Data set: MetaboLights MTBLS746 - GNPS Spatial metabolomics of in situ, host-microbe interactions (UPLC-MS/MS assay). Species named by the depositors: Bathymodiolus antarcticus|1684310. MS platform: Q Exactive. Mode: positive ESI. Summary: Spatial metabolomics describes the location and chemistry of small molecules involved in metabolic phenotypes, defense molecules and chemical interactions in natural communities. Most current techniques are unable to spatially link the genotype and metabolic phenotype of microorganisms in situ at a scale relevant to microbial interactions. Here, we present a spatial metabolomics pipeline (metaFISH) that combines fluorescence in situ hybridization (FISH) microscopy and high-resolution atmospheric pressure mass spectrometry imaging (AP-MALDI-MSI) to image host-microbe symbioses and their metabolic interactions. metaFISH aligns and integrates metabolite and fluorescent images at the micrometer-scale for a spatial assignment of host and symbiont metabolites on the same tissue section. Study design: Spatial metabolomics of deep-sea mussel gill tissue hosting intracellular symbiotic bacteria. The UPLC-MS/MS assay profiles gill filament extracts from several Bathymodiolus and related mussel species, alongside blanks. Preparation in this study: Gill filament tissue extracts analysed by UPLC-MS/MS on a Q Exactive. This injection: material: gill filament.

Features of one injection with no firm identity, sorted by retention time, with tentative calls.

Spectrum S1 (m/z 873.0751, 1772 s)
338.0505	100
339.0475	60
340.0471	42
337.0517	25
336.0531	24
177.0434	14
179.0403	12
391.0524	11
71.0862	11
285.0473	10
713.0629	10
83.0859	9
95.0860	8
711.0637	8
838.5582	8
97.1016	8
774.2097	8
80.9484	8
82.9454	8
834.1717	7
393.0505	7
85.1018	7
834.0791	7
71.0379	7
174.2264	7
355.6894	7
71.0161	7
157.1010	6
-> Low-mass fragments fit 97.1016 C7H13+, 95.0860 C7H11+, 85.1018 C6H13+, 83.0859 C6H11+, 71.0862 C5H11+. No formula scored well. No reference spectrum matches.

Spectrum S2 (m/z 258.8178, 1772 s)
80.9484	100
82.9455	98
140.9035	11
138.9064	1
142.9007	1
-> Reads as inorganic or metal-containing ion.

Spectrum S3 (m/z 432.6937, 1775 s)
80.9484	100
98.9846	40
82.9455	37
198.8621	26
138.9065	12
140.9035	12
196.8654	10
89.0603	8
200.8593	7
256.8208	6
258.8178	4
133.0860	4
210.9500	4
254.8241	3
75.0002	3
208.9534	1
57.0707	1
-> Reads as inorganic or metal-containing ion.

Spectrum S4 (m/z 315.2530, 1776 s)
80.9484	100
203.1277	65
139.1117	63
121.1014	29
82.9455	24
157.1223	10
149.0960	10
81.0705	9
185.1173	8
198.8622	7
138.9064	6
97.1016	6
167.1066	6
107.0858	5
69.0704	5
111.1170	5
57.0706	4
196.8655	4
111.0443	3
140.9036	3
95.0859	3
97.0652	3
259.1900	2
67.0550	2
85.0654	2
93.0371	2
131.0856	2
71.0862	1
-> C18H35O4+; most likely C18H34O4 as [M+H]+. No structure assigned. Class: Fatty Acyls.
Annotated peaks: 203.1277 = C10H19O4+; 185.1173 = C10H17O3+; 167.1066 = C10H15O2+; 157.1223 = C9H17O2+; 149.0960 = C10H13O+; 139.1117 = C9H15O+; 121.1014 = C9H13+; 111.1170 = C8H15+; 107.0858 = C8H11+; 97.1016 = C7H13+; 81.0705 = C6H9+; 69.0704 = C5H9+; 57.0706 = C4H9+
Ranked candidates for C18H34O4 [M+H]+: Dibutyl sebacate, CCCCOC(=O)CCCCCCCCC(=O)OCCCC (0.28); bis(2-methylpropyl) decanedioate, CC(C)COC(=O)CCCCCCCCC(=O)OCC(C)C (0.06); 1-O-butyl 10-O-(2-methylpropyl) decanedioate, CCCCOC(=O)CCCCCCCCC(=O)OCC(C)C (0.03); none of these (0.63)

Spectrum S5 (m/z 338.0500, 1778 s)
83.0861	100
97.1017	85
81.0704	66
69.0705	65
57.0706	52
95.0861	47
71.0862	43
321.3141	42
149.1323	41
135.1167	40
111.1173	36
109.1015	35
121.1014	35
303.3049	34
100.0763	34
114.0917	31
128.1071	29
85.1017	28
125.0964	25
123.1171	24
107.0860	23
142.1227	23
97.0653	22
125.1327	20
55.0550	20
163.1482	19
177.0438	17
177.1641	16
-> Low-mass fragments fit 135.1167 C10H15+, 128.1071 C7H14NO+, 125.1327 C9H17+, 125.0964 C8H13O+, 123.1171 C9H15+, 121.1014 C9H13+, 114.0917 C6H12NO+, 111.1173 C8H15+, 109.1015 C8H13+, 107.0860 C8H11+, 100.0763 C5H10NO+, 97.1017 C7H13+, 97.0653 C6H9O+, 95.0861 C7H11+, 85.1017 C6H13+, 83.0861 C6H11+, 81.0704 C6H9+, 71.0862 C5H11+, 69.0705 C5H9+. Ranked ion formulas (unconfirmed): C17H15Cl2FNO+, score 0.30. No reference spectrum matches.

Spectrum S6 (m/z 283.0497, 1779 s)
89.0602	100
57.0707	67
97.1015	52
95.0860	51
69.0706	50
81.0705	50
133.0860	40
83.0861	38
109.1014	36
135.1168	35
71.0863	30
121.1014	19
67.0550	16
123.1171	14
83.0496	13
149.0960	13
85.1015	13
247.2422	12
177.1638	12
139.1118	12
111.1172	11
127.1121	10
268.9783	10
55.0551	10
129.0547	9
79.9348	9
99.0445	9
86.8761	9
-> Low-mass fragments fit 133.0860 C6H13O3+, 129.0547 C6H9O3+, 127.1121 C8H15O+, 99.0445 C5H7O2+, 97.1015 C7H13+, 95.0860 C7H11+, 89.0602 C4H9O2+, 85.1015 C6H13+, 83.0861 C6H11+, 83.0496 C5H7O+, 81.0705 C6H9+, 69.0706 C5H9+. No formula scored well. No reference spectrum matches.

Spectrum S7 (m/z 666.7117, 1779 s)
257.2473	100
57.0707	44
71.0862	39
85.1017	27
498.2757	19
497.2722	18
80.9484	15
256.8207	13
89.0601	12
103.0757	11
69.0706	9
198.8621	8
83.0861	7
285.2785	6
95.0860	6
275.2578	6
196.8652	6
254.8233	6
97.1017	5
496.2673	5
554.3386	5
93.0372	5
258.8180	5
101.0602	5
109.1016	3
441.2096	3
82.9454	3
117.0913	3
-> C44H92NO2+; most likely C44H88O2 as [M+NH4]+. No structure assigned. Class: Fatty Acyls.
Annotated peaks: 257.2473 = C16H33O2+; 103.0757 = C5H11O2+; 101.0602 = C5H9O2+; 97.1017 = C7H13+; 95.0860 = C7H11+; 85.1017 = C6H13+; 83.0861 = C6H11+; 71.0862 = C5H11+; 69.0706 = C5H9+; 57.0707 = C4H9+

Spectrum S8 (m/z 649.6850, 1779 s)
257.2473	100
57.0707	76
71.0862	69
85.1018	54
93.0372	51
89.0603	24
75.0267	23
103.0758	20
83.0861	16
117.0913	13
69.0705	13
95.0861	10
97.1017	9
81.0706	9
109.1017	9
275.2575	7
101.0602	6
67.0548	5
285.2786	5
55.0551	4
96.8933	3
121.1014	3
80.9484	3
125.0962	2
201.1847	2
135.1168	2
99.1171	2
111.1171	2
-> [M+H]+ of C44H88O2; a weak lead is 2-hexyldecyl octacosanoate, CCCCCCCCCCCCCCCCCCCCCCCCCCCC(=O)OCC(CCCCCC)CCCCCCCC or something close to it. Class: Fatty Acyls.
Annotated peaks: 257.2473 = C16H33O2+; 117.0913 = C6H13O2+; 109.1017 = C8H13+; 103.0758 = C5H11O2+; 101.0602 = C5H9O2+; 97.1017 = C7H13+; 95.0861 = C7H11+; 85.1018 = C6H13+; 83.0861 = C6H11+; 81.0706 = C6H9+; 71.0862 = C5H11+; 69.0705 = C5H9+; 67.0548 = C5H7+; 57.0707 = C4H9+; 55.0551 = C4H7+

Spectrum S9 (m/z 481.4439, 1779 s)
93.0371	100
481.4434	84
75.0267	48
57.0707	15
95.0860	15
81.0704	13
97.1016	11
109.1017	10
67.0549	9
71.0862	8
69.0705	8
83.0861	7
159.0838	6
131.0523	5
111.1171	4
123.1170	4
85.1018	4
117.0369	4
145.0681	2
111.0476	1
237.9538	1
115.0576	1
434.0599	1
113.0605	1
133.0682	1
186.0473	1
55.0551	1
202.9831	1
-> Low-mass fragments fit 109.1017 C8H13+, 97.1016 C7H13+, 95.0860 C7H11+, 83.0861 C6H11+, 81.0704 C6H9+, 71.0862 C5H11+, 69.0705 C5H9+, 67.0549 C5H7+. Ranked ion formulas (unconfirmed): C31H61OS+, score 0.33. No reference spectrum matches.

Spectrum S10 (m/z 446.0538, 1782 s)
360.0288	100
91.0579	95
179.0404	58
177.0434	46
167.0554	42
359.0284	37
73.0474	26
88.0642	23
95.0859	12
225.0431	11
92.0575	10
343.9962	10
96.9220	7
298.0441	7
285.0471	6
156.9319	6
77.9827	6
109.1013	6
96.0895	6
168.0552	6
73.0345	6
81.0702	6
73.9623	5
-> Low-mass fragments fit 109.1013 C8H13+, 95.0859 C7H11+, 81.0702 C6H9+. No formula scored well. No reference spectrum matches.

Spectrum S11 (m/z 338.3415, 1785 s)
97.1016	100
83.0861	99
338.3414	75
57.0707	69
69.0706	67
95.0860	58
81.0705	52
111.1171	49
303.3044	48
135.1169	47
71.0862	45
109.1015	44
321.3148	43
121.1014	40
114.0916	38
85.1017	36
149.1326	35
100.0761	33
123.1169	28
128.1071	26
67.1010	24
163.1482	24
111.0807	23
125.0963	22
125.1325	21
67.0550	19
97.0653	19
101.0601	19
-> C22H44NO+; most likely C22H43NO as [M+H]+. No structure assigned. Class: Fatty Acyls.
Annotated peaks: 338.3414 = C22H44NO+ (precursor); 163.1482 = C12H19+; 149.1326 = C11H17+; 135.1169 = C10H15+; 128.1071 = C7H14NO+; 125.1325 = C9H17+; 125.0963 = C8H13O+; 123.1169 = C9H15+; 121.1014 = C9H13+; 114.0916 = C6H12NO+; 111.1171 = C8H15+; 111.0807 = C7H11O+; 109.1015 = C8H13+; 100.0761 = C5H10NO+; 97.1016 = C7H13+; 97.0653 = C6H9O+; 95.0860 = C7H11+; 85.1017 = C6H13+; 83.0861 = C6H11+; 81.0705 = C6H9+; 71.0862 = C5H11+; 69.0706 = C5H9+; 67.0550 = C5H7+; 57.0707 = C4H9+

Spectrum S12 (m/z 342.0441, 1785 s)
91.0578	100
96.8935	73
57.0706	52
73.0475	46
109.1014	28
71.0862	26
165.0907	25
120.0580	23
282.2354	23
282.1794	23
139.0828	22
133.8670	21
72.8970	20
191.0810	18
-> Low-mass fragments fit 109.1014 C8H13+, 71.0862 C5H11+. No formula scored well. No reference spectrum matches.

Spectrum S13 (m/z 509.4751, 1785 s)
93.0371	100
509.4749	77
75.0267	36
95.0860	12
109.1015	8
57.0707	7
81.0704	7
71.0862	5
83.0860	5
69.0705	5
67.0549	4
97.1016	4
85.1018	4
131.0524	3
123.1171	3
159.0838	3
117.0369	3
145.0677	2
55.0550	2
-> Low-mass fragments fit 109.1015 C8H13+, 95.0860 C7H11+, 83.0860 C6H11+, 81.0704 C6H9+, 71.0862 C5H11+. Ranked ion formulas (unconfirmed): C33H65OS+, score 0.49. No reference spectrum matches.

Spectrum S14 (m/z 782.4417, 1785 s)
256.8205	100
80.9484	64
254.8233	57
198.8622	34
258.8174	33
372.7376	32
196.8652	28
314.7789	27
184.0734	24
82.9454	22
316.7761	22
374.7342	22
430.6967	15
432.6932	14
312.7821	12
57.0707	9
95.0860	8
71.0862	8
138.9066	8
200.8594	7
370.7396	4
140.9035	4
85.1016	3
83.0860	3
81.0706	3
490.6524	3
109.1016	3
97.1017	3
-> Low-mass fragments fit 95.0860 C7H11+, 71.0862 C5H11+. No formula scored well. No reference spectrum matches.

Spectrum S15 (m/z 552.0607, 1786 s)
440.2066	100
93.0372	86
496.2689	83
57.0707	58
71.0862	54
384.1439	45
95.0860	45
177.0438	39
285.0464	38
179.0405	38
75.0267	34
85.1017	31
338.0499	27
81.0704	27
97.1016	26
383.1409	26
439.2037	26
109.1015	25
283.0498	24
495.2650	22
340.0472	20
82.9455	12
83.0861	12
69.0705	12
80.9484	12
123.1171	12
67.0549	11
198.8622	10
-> Low-mass fragments fit 123.1171 C9H15+, 109.1015 C8H13+, 97.1016 C7H13+, 95.0860 C7H11+, 85.1017 C6H13+, 83.0861 C6H11+, 81.0704 C6H9+, 71.0862 C5H11+, 69.0705 C5H9+. No formula scored well. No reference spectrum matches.
